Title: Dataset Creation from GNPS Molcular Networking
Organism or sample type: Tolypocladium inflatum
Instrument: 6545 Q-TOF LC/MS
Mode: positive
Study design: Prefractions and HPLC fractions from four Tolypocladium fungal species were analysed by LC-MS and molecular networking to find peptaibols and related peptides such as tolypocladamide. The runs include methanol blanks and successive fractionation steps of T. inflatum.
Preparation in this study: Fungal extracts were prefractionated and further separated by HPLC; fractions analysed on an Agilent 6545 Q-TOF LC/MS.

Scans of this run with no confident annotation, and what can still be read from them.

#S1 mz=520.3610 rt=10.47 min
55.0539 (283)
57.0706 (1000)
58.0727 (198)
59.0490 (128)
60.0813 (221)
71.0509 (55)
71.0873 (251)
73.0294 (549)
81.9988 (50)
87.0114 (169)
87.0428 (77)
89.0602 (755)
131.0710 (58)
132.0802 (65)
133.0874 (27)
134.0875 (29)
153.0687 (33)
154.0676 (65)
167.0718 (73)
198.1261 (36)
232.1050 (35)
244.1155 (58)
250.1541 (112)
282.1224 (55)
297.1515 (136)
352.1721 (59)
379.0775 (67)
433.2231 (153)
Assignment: Tentative composition C30H50NO6+. Confidence 0.59.

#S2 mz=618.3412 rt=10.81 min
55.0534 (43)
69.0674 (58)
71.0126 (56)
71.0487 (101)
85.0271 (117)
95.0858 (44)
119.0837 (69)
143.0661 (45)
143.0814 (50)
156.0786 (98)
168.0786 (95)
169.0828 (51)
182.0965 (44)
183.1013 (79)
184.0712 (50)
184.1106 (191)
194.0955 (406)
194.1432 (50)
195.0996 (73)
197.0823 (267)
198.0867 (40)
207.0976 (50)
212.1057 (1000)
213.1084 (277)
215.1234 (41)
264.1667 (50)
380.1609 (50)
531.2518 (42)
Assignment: Fragments with one fitting formula: 143.0814 C6H11N2O2+, 71.0126 C3H3O2+.

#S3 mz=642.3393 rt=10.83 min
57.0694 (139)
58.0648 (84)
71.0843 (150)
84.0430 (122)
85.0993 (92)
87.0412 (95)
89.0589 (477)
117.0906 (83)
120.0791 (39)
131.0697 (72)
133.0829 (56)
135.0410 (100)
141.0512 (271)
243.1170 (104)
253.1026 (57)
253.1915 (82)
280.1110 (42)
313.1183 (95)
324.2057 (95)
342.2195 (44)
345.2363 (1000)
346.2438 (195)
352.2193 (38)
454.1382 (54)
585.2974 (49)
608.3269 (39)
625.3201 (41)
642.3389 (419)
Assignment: Fragments with one fitting formula: 58.0648 C3H8N+, 57.0694 C4H9+.

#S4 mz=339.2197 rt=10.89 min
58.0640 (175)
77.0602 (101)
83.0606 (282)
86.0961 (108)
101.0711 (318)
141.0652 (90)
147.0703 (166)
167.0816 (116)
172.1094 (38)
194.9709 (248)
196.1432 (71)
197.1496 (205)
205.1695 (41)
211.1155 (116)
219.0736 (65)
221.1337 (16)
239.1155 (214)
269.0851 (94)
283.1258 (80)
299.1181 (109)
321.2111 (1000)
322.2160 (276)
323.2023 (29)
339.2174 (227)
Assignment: Neutral losses: H2O to 321.2111. Fragments with one fitting formula: 101.0711 C4H9N2O+, 86.0961 C5H12N+, 83.0606 C4H7N2+, 77.0602 C3H9O2+. Candidate ion formulas, none certain: C17H31N4OS+ (score 0.20, explains 42%).

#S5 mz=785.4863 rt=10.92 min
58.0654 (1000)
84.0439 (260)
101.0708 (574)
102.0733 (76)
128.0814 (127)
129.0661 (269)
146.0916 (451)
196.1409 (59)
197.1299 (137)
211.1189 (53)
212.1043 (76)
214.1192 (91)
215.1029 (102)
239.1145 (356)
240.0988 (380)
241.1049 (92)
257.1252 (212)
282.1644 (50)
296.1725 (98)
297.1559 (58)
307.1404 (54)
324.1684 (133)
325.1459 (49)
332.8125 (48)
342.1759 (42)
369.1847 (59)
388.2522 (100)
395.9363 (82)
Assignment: Fragments with one fitting formula: 129.0661 C5H9N2O2+, 101.0708 C4H9N2O+, 84.0439 C4H6NO+, 58.0654 C3H8N+.

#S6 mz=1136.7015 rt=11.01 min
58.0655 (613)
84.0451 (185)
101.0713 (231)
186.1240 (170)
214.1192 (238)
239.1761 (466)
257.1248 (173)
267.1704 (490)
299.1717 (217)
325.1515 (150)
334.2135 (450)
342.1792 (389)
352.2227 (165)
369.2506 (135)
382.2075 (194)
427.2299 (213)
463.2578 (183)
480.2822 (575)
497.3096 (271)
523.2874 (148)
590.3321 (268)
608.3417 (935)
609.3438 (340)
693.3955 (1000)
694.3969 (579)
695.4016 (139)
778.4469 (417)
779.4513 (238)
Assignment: Fragments with one fitting formula: 101.0713 C4H9N2O+, 84.0451 C4H6NO+, 58.0655 C3H8N+.

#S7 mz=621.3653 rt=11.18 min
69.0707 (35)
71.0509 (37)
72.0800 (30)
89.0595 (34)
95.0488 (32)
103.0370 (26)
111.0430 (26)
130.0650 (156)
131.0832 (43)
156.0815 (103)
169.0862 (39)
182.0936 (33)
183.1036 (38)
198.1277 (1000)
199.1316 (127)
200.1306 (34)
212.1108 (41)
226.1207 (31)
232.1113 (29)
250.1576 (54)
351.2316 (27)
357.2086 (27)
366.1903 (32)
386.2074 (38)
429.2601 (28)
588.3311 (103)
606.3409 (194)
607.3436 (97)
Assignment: Fragments with one fitting formula: 156.0815 C11H10N+, 130.0650 C9H8N+.

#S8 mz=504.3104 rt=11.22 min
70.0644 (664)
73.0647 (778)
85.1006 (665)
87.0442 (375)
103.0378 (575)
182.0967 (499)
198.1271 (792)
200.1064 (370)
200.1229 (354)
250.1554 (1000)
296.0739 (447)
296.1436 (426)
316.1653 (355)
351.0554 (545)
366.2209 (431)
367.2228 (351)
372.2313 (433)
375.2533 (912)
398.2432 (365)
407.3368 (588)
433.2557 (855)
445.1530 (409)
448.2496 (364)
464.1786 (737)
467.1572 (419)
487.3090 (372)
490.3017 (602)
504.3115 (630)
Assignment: Neutral losses: C4H8 to 448.2496. Fragments with one fitting formula: 87.0442 C4H7O2+.

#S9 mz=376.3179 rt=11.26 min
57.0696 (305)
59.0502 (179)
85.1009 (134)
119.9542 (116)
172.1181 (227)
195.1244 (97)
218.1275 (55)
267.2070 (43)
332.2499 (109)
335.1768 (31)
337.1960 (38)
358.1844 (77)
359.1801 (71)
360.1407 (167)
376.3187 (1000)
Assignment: Fragments with one fitting formula: 85.1009 C6H13+, 57.0696 C4H9+.

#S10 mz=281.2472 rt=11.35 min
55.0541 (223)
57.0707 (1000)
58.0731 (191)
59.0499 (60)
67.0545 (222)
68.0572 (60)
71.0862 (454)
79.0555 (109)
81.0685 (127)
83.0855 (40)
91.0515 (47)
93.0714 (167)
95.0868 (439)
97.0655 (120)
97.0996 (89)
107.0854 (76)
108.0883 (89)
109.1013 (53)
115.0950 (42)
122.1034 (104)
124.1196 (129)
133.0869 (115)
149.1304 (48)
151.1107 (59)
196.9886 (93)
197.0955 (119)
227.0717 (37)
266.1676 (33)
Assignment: Assigned ions: 107.0854 C8H11+, 97.0655 C6H9O+, 71.0862 C5H11+, 67.0545 C5H7+, 57.0707 C4H9+, 55.0541 C4H7+. Ion C18H33O2+, likely [M+H]+ of C18H32O2; structure open. Confidence 0.79.

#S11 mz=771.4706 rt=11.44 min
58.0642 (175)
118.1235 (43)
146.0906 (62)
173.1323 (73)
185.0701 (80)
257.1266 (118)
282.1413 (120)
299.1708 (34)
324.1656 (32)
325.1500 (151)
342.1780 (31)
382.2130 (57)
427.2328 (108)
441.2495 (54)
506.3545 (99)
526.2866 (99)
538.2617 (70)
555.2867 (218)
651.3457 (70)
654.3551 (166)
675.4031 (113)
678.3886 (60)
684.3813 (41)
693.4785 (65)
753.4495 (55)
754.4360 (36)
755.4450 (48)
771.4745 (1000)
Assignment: Fragments with one fitting formula: 173.1323 C13H17+, 118.1235 C6H16NO+.

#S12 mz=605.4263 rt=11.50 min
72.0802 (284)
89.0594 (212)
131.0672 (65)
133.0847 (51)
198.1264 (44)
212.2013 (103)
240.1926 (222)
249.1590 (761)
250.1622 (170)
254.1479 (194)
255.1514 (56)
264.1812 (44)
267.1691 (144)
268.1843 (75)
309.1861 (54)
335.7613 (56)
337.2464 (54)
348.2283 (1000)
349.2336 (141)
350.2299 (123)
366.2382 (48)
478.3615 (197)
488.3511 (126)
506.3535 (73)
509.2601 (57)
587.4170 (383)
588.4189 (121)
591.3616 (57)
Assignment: Neutral losses: H2O to 587.4170. Fragments with one fitting formula: 89.0594 C4H9O2+, 72.0802 C4H10N+.

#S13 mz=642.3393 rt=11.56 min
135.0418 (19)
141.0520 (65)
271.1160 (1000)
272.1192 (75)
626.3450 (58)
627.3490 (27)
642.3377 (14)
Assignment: Tentative composition C34H53KNO8+. This ion alone may not settle the call.

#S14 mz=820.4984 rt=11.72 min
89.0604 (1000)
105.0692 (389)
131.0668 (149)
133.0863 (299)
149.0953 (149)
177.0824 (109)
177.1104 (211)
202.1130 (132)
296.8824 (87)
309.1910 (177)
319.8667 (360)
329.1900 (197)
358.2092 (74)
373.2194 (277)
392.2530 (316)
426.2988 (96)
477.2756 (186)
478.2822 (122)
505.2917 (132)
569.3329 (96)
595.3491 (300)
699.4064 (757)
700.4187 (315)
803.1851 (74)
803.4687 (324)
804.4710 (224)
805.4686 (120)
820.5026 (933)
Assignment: Fragments with one fitting formula: 133.0863 C6H13O3+, 89.0604 C4H9O2+.

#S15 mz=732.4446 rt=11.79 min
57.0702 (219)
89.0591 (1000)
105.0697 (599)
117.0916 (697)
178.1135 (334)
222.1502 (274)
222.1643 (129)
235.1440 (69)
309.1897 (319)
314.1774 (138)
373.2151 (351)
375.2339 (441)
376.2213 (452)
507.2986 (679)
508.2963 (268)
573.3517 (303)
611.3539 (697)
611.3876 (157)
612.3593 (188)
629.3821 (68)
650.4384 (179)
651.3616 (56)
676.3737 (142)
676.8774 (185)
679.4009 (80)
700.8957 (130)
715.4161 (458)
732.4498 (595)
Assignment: Fragments with one fitting formula: 117.0916 C6H13O2+, 105.0697 C8H9+, 57.0702 C4H9+. Candidate ion formulas, none certain: C36H66N3O10S+ (score 0.18, explains 88%).
